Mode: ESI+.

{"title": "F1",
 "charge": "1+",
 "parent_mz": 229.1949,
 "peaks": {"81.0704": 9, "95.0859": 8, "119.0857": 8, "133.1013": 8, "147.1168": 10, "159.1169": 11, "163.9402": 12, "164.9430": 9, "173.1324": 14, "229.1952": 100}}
Best ion formula, uncertain: C17H25+. Observed at 9.8 min.
Assigned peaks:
  81.0704 C6H9+ (loss of C11H16)
  95.0859 C7H11+ (loss of C10H14)
  119.0857 C9H11+ (loss of C8H14)
  133.1013 C10H13+ (loss of C7H12)
  147.1168 C11H15+ (loss of C6H10)
  159.1169 C12H15+ (loss of C5H10)
  173.1324 C13H17+ (loss of C4H8)
  229.1952 C17H25+ (precursor)

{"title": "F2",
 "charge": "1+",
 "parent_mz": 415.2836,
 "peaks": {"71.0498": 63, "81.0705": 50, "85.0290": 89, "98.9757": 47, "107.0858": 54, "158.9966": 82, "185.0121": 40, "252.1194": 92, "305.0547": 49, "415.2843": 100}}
Best ion formula, uncertain: C26H39O4+. Observed at 9.9 min.
Assigned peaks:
  71.0498 C4H7O+
  81.0705 C6H9+
  85.0290 C4H5O2+
  107.0858 C8H11+
  415.2843 C26H39O4+ (precursor)

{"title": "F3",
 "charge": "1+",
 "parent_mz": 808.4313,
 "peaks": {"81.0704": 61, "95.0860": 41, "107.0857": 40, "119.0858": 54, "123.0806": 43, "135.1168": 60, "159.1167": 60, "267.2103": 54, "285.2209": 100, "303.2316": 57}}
Best ion formula, uncertain: C38H66NO17+. Observed at 9.9 min.
Assigned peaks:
  81.0704 C6H9+
  95.0860 C7H11+
  107.0857 C8H11+
  119.0858 C9H11+
  123.0806 C8H11O+
  135.1168 C10H15+
  159.1167 C12H15+
  303.2316 C20H31O2+

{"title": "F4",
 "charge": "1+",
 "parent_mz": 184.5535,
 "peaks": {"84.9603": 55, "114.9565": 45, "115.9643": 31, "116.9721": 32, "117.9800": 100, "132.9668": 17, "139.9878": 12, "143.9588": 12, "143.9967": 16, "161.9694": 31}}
Likely inorganic or metal-containing ion. Observed at 10.0 min.

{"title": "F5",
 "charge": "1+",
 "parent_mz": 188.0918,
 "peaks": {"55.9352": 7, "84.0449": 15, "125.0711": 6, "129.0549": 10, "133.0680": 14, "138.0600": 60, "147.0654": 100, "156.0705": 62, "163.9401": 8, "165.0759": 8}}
Best ion formula, uncertain: C8H14NO4+. Much of the strong signal is not assigned to this ion. Observed at 10.0 min.

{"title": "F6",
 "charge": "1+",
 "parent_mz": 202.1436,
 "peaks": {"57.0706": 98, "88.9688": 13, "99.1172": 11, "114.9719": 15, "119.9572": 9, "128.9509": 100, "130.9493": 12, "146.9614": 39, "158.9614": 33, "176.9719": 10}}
Composition C10H20NO3+; not identified further. Much of the strong signal is not assigned to this ion. Observed at 10.1 min.

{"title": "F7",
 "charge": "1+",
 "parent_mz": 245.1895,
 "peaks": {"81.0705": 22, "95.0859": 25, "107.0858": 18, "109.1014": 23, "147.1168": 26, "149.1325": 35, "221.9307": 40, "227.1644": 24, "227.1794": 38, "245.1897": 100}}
Composition C17H25O+; not identified further. Observed at 10.2 min.
Assigned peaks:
  81.0705 C6H9+ (loss of C11H16O)
  95.0859 C7H11+ (loss of C10H14O)
  107.0858 C8H11+ (loss of C9H14O)
  109.1014 C8H13+ (loss of C9H12O)
  147.1168 C11H15+ (loss of C6H10O)
  149.1325 C11H17+ (loss of C6H8O)
  227.1794 C17H23+ (loss of H2O)
  245.1897 C17H25O+ (precursor)

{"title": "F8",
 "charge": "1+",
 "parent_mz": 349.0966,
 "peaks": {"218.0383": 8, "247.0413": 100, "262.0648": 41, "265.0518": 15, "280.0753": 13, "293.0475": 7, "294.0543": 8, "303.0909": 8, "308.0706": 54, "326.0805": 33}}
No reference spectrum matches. Formula candidates: C15H17N4O4S+ (score 0.47, explains 82%). Observed at 10.2 min.

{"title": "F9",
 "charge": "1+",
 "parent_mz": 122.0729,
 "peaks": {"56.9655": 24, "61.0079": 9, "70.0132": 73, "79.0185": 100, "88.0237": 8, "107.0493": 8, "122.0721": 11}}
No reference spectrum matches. No formula scored well. Low-mass fragments fit 107.0493 C7H7O+, 79.0185 C5H3O+. Observed at 10.4 min.

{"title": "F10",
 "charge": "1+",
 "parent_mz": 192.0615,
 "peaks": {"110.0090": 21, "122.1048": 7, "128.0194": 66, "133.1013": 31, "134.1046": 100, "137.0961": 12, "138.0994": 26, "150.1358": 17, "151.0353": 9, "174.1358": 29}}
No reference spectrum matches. No formula scored well. Observed at 10.4 min.

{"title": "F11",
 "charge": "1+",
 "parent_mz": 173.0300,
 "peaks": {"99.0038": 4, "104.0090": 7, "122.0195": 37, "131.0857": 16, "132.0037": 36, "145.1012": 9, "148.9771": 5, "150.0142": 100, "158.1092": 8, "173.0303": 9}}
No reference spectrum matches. No formula scored well. Observed at 10.4 min.

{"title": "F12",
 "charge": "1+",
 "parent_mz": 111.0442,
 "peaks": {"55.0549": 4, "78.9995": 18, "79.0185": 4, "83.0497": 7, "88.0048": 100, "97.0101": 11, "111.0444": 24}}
Best ion formula, uncertain: C6H7O2+. Another ion of the same compound would help confirm this. Much of the strong signal is not assigned to this ion. Observed at 10.5 min.

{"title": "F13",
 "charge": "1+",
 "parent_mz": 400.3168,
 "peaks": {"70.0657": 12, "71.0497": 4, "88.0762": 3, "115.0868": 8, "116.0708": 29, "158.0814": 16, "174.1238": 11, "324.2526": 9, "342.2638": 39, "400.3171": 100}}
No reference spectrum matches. Formula candidates: C21H42N3O4+ (score 0.39, explains 80%). Low-mass fragments fit 174.1238 C7H16N3O2+, 158.0814 C7H12NO3+, 116.0708 C5H10NO2+, 115.0868 C5H11N2O+, 88.0762 C4H10NO+, 71.0497 C4H7O+, 70.0657 C4H8N+. Observed at 10.5 min.

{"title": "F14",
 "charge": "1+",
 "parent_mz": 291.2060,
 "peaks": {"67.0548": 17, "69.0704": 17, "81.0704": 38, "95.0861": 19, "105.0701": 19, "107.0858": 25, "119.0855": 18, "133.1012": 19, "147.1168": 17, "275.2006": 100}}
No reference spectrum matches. No formula scored well. Low-mass fragments fit 147.1168 C11H15+, 133.1012 C10H13+, 119.0855 C9H11+, 107.0858 C8H11+, 105.0701 C8H9+, 95.0861 C7H11+, 81.0704 C6H9+, 69.0704 C5H9+, 67.0548 C5H7+. Observed at 10.7 min.

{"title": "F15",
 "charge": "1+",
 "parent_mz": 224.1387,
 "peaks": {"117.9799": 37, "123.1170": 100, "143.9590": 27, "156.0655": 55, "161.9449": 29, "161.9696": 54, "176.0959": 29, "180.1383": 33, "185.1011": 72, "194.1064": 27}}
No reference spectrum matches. No formula scored well. Low-mass fragments fit 123.1170 C9H15+. Observed at 10.7 min.

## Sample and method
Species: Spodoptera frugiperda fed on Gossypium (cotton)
Mass spectrometer: Q Exactive
Preparation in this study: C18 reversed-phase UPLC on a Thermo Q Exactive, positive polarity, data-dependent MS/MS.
Material: larval faeces
Method: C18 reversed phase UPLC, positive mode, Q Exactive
Data set: Massive Cotton pos gutcontent faeces
